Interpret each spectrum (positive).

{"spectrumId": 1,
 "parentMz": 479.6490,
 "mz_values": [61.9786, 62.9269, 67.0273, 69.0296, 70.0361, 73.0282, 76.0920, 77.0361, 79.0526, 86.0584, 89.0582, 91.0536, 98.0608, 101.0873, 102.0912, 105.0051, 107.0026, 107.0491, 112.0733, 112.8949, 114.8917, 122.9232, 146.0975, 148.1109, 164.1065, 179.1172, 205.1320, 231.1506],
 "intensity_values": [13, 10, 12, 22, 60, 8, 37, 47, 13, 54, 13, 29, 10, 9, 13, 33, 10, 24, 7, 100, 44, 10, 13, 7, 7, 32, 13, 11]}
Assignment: Low-mass fragments fit 107.0491 C7H7O+, 102.0912 C5H12NO+, 73.0282 C3H5O2+. Elutes at 6.3 min.

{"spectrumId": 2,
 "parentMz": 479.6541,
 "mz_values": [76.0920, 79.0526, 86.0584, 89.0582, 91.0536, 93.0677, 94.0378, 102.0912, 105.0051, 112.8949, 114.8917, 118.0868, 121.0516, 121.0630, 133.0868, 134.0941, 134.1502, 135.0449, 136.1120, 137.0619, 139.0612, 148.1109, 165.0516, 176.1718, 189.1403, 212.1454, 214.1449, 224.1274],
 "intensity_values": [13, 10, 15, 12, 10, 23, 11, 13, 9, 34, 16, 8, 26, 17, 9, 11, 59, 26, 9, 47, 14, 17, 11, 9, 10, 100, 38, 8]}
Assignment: Low-mass fragments fit 139.0612 C5H7N4O+, 136.1120 C9H14N+, 118.0868 C5H12NO2+, 102.0912 C5H12NO+. Elutes at 6.3 min.

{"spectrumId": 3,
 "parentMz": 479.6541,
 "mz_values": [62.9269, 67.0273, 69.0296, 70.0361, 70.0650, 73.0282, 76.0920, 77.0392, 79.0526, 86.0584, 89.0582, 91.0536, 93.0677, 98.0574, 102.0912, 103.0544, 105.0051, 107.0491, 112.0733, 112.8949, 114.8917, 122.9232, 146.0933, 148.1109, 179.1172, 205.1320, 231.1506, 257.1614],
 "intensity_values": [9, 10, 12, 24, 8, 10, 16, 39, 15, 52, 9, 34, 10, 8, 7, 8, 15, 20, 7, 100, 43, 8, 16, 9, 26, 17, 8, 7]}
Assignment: Low-mass fragments fit 107.0491 C7H7O+, 103.0544 C8H7+, 102.0912 C5H12NO+, 73.0282 C3H5O2+, 70.0650 C4H8N+. Elutes at 6.3 min.

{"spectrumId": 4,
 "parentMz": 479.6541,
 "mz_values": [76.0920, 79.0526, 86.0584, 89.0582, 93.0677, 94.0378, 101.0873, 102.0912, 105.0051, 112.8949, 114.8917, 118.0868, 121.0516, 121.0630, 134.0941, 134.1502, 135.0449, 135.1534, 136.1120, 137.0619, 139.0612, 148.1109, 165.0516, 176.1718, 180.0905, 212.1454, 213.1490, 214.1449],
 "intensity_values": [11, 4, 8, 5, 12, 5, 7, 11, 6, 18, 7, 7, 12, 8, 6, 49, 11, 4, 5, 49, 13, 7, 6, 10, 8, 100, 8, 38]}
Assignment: Low-mass fragments fit 139.0612 C5H7N4O+, 118.0868 C5H12NO2+, 102.0912 C5H12NO+. Elutes at 6.3 min.

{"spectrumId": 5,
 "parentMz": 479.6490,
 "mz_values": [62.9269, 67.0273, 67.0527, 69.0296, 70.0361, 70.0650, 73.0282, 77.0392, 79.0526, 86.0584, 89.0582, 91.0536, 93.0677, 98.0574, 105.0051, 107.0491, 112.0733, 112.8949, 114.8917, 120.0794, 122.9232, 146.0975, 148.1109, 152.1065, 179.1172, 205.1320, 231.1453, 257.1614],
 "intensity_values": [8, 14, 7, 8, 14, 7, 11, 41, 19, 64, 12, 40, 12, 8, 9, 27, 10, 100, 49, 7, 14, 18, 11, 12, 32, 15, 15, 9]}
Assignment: Low-mass fragments fit 107.0491 C7H7O+, 73.0282 C3H5O2+, 70.0650 C4H8N+. Elutes at 6.3 min.

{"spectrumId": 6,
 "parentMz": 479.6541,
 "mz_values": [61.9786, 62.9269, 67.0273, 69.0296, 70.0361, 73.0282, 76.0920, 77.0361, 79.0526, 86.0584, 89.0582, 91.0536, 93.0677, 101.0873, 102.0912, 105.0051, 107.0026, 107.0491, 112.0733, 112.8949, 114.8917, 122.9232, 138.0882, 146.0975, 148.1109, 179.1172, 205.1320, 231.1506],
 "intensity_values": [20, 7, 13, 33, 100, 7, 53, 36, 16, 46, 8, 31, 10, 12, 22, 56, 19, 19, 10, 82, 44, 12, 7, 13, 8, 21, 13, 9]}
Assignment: Low-mass fragments fit 107.0491 C7H7O+, 102.0912 C5H12NO+, 73.0282 C3H5O2+. Elutes at 6.3 min.

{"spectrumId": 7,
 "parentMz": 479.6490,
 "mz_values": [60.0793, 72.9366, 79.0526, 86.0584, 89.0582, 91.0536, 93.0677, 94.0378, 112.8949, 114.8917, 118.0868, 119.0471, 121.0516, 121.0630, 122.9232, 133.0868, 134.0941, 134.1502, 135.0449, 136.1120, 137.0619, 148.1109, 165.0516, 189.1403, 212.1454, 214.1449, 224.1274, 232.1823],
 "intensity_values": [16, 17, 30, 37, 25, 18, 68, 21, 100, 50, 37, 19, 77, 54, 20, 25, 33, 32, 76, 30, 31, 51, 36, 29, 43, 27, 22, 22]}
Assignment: Low-mass fragments fit 136.1120 C9H14N+, 118.0868 C5H12NO2+. Elutes at 6.2 min.

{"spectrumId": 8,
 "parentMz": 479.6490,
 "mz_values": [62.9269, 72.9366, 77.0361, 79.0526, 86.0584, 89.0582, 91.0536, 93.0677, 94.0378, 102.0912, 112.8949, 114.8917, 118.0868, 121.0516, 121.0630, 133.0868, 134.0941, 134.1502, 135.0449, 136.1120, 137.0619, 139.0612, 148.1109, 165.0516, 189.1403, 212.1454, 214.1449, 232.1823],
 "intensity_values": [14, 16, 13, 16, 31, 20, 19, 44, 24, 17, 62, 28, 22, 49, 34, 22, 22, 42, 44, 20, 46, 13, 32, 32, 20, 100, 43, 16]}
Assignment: Low-mass fragments fit 139.0612 C5H7N4O+, 136.1120 C9H14N+, 118.0868 C5H12NO2+, 102.0912 C5H12NO+. Elutes at 6.3 min.

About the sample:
Method: in-house method, reversed-phase LC-HRMS
Run type: blank
